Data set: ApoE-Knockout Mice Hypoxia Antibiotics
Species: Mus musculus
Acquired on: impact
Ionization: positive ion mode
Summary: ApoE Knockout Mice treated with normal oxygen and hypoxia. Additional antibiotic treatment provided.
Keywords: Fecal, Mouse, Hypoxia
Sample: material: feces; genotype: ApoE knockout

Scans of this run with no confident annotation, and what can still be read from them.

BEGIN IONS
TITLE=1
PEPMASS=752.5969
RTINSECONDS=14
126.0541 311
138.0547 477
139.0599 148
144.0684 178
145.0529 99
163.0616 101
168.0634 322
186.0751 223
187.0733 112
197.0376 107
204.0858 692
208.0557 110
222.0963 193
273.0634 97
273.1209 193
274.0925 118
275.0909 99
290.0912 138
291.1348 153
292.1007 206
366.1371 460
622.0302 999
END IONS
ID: By mass alone: 138.0547 C7H8NO2+, 126.0541 C6H8NO2+.

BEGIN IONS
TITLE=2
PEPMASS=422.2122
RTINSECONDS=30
84.0420 115
96.0455 110
98.0590 120 C5H8NO+
118.0858 167 C5H12NO2+
126.0542 830 C6H8NO2+
127.0566 103
138.0531 658
140.0590 98
144.0640 999 C6H10NO3+
145.0692 96
155.1159 78
168.0628 150
173.1282 157 C8H17N2O2+
183.1131 93
186.0763 338
201.1197 164
204.0866 216 C8H14NO5+
205.0562 76
219.1343 367
253.0185 79
292.0739 112
296.0693 83
END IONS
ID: Likely formula C17H31N3O9 ([M+H]+, ion C17H32N3O9+). A better scan would help confirm this. (p = 0.86).
Ranked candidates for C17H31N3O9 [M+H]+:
- CC(=O)NC1C(OC(C)C(N)C(=O)NC(C(=O)O)C(C)C)OC(CO)C(O)C1O (in silico): 0.14
- something else: 0.86

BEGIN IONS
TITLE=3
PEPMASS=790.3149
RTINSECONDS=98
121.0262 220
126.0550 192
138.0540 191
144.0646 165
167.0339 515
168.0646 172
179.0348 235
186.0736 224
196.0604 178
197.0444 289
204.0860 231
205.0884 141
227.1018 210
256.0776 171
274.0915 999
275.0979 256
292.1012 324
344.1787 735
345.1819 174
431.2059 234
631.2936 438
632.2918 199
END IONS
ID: By mass alone: 168.0646 C8H10NO3+, 144.0646 C6H10NO3+, 138.0540 C7H8NO2+.

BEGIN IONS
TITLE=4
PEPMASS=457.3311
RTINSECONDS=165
85.0274 645 C4H5O2+
93.0691 204 C7H9+
97.1003 214 C7H13+
119.0843 207 C9H11+
121.0995 413
133.1015 273 C10H13+
135.1161 451 C10H15+
144.1022 510
145.1018 225
147.1167 216 C11H15+
149.1309 361 C11H17+
159.1153 213 C12H15+
161.1339 297
175.1470 356 C13H19+
177.1284 242
231.2093 238 C17H27+
249.2203 352 C17H29O+
277.2155 933 C18H29O2+ loss of C11H16O2
278.2208 418
361.2358 381 C22H33O4+ loss of C7H12
379.2462 308
457.3332 999 C29H45O4+ precursor
END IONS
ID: Likely formula C29H44O4 ([M+H]+, ion C29H45O4+). A better scan would help confirm this. (p = 0.73).
Ranked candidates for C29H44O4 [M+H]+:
- 30-Norhederagenin, C=C1CCC2(C(=O)O)CCC3(C)C(=CCC4C5(C)CCC(O)C(C)(CO)C5CCC43C)C2C1: 0.15
- CC1CCCC2(C(=O)O)CCC3(C)C(=CCC4C5(C)CC(O)C(=O)C(C)(C)C5CCC43C)C12: 0.03
- something else: 0.82

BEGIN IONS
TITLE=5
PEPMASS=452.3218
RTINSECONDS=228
89.0583 112 C4H9O2+
101.0948 48 C6H13O+
107.0695 140 C4H11O3+
111.0421 158
112.0449 46
129.0543 83 C6H9O3+
145.1213 203 C8H17O2+
146.1258 76
155.0694 999 C8H11O3+
156.0706 120
157.0866 187
163.1314 238 C8H19O3+
173.0791 329 C8H13O4+
199.0961 81 C10H15O4+
217.1082 244 C13H15NO2+•
255.1595 85
261.1322 98
313.2696 55
317.1473 45
317.1971 195
449.3479 51
END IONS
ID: Tentative composition C22H46NO8+. (p = 0.80).
Ranked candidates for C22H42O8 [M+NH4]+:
- Bis[2-(2-butoxyethoxy)ethyl] hexandioate, CCCCOCCOCCOC(=O)CCCCC(=O)OCCOCCOCCCC: 0.30
- CCCCCCCCCCCC(=O)OCC(O)C1OCC(OCCO)C1OCCO: 0.13
- something else: 0.57

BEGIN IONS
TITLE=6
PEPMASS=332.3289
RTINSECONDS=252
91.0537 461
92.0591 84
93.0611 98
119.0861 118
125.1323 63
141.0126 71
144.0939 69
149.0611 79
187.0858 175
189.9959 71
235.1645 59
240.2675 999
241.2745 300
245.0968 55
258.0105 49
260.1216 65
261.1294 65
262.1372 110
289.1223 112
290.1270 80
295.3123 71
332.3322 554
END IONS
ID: By mass alone: 125.1323 C9H17+, 91.0537 C7H7+. Possible markers: 91.0537 (benzyl or tropylium).

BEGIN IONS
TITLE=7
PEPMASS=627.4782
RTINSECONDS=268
102.0876 55
147.1217 49
167.1077 49
175.1208 55
180.1493 59
184.8923 46
191.1037 52
211.0939 49 C9H16NaO4+
226.1374 51
227.1597 48
256.9150 64
269.1873 51
281.1412 55
294.2900 51
325.2337 999 C17H34NaO4+
326.2330 136
345.1869 51 C15H30NaO7+
431.7279 48
498.2256 64
542.0118 46
624.0343 191
625.0106 84
END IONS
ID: Tentative composition C34H68NaO8+. A better scan would help confirm this. (p = 0.72)

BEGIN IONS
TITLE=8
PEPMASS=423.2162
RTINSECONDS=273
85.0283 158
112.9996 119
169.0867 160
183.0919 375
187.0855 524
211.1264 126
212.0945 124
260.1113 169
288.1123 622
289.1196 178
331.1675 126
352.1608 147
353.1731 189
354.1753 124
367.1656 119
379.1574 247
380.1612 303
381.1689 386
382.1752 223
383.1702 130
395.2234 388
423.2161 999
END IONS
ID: Tentative composition C27H27N4O+. A better scan would help confirm this.

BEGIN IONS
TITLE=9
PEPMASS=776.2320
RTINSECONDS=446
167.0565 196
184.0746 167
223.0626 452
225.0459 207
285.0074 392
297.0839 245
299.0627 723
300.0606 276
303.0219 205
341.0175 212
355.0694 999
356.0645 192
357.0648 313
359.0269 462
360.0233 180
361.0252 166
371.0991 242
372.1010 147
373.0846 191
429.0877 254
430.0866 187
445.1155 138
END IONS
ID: Reads as siloxane background ion. (p = 0.95)
